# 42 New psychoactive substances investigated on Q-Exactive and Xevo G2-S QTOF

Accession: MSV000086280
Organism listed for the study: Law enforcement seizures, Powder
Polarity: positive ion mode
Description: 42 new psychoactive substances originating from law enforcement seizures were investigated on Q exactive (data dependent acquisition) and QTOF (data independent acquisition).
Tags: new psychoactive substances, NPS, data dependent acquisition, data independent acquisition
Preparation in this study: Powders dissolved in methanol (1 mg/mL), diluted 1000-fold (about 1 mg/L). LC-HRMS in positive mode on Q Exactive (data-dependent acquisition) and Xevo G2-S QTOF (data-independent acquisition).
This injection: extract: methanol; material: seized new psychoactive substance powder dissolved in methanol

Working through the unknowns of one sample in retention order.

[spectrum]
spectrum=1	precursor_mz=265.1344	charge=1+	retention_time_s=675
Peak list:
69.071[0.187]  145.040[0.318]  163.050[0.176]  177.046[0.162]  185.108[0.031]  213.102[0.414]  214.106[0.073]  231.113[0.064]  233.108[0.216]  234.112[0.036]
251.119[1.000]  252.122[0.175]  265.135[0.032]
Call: Neutral losses: CH4O to 233.108. By mass alone: 69.071 C5H9+. Candidate ion formulas, none certain: C17H17N2O+ (score 0.36, explains 61%). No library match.

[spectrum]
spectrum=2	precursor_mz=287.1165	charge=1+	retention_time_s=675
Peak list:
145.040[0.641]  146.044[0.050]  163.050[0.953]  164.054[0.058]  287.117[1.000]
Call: Candidate ion formulas, none certain: C11H19N4O3S+ (score 0.15, explains 90%). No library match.

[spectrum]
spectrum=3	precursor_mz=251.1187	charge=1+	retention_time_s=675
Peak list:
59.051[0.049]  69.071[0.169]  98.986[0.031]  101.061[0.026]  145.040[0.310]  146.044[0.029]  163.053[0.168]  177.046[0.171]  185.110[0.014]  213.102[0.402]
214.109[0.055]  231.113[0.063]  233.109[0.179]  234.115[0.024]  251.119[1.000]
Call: Neutral losses: H2O to 233.109. Candidate ion formulas, none certain: C16H15N2O+ (score 0.84, explains 67%). The first would be C16H14N2O as [M+H]+. If C16H15N2O+: fragments: 233.109 C16H13N2+, 213.102 C13H13N2O+, 145.040 C8H5N2O+, 69.071 C5H9+, 59.051 C3H7O+. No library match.

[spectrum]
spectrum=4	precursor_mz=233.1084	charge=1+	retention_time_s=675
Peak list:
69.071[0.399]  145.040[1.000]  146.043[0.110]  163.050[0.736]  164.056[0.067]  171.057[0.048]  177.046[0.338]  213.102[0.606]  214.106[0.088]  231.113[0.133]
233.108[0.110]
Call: Neutral losses: HF to 213.102, C4H8 to 177.046. By mass alone: 69.071 C5H9+. No formula scored well. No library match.

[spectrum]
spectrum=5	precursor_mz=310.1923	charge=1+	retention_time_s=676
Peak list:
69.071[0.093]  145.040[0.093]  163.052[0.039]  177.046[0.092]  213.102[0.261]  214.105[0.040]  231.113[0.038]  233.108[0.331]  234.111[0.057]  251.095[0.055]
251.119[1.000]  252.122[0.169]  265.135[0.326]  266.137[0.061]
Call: Neutral losses: C2H7N to 265.135, C3H9N to 251.119. Candidate ion formulas, none certain: C18H29ClNO+ (score 0.50, explains 44%); C19H24N3O+ (score 0.19, explains 59%). The first would be C18H28ClNO as [M+H]+. If C18H29ClNO+: peaks explained: 265.135 C16H22ClO+, 251.119 C15H20ClO+, 233.108 C15H18Cl+, 69.071 C5H9+. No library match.

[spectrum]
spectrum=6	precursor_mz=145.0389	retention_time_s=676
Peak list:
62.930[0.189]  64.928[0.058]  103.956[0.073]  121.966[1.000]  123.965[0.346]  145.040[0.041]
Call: Likely inorganic or metal-containing ion.

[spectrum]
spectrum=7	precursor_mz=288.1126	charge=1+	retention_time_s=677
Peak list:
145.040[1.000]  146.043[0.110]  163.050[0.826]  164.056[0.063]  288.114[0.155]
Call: Likely formula C15H20ClNO ([M+Na]+, ion C15H20ClNNaO+). Another ion of the same compound would help confirm this.
Annotated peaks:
145.040 C5H11ClNaO+
288.114 precursor

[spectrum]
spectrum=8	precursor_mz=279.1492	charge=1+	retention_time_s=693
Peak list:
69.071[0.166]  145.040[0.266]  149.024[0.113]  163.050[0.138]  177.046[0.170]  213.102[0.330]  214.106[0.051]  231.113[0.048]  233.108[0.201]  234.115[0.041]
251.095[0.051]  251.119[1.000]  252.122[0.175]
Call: Neutral losses: C2H4 to 251.119, C2H6O to 233.108. Candidate ion formulas, none certain: C18H19N2O+ (score 0.90, explains 68%). The first would be C18H18N2O as [M+H]+. If C18H19N2O+: main product ions: 251.119 C16H15N2O+, 233.108 C16H13N2+, 213.102 C13H13N2O+, 145.040 C8H5N2O+, 69.071 C5H9+. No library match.

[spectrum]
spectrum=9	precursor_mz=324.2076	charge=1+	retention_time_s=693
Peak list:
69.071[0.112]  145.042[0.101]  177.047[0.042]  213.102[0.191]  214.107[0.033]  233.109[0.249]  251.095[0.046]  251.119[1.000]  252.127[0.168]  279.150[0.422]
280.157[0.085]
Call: Neutral losses: C2H7N to 279.150. Candidate ion formulas, none certain: C20H26N3O+ (score 0.83, explains 59%). The first would be C20H25N3O as [M+H]+. If C20H26N3O+: fragments: 279.150 C18H19N2O+, 251.119 C16H15N2O+, 213.102 C13H13N2O+, 145.042 C8H5N2O+, 69.071 C5H9+. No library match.

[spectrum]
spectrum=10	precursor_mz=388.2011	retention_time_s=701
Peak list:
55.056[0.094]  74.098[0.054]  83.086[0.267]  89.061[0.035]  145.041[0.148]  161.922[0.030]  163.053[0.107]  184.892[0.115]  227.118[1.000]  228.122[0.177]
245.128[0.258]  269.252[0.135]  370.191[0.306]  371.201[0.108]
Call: Neutral losses: H2O to 370.191. By mass alone: 83.086 C6H11+, 74.098 C4H12N+, 55.056 C4H7+. No formula scored well. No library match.

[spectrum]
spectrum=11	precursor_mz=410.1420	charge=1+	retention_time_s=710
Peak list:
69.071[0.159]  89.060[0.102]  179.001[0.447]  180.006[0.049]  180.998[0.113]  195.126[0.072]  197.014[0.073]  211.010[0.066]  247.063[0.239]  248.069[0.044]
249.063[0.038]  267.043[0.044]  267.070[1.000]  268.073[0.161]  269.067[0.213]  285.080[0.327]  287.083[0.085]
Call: By mass alone: 89.060 C4H9O2+, 69.071 C5H9+. No formula scored well. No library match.

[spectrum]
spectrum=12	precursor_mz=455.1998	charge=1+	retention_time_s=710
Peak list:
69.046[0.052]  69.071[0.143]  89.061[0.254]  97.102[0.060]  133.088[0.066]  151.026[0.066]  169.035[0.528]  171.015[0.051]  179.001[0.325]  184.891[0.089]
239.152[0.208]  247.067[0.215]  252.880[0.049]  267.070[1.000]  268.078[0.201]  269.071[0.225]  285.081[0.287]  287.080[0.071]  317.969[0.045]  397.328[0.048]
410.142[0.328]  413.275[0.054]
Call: Neutral losses: C2H7N to 410.142. By mass alone: 97.102 C7H13+, 89.061 C4H9O2+, 69.071 C5H9+, 69.046 C3H5N2+. Often a marker: 89.061 (polyethylene glycol unit); isomers are possible. No formula scored well. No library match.

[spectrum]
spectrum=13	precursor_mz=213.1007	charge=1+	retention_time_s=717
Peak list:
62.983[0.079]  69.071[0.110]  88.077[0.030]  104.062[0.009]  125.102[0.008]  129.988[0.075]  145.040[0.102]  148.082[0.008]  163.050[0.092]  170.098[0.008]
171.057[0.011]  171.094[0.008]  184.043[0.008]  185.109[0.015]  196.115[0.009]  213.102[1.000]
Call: Neutral losses: C5H8 to 145.040. By mass alone: 88.077 C4H10NO+, 69.071 C5H9+. No formula scored well. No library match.

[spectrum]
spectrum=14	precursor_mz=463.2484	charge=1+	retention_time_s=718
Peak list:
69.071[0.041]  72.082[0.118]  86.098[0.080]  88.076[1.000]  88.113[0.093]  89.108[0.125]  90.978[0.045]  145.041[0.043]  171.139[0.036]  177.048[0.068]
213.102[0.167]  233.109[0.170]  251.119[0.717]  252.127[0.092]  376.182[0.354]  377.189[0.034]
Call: By mass alone: 89.108 C4H13N2+, 88.113 C5H14N+, 88.076 C4H10NO+, 86.098 C5H12N+, 72.082 C4H10N+. No formula scored well. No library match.
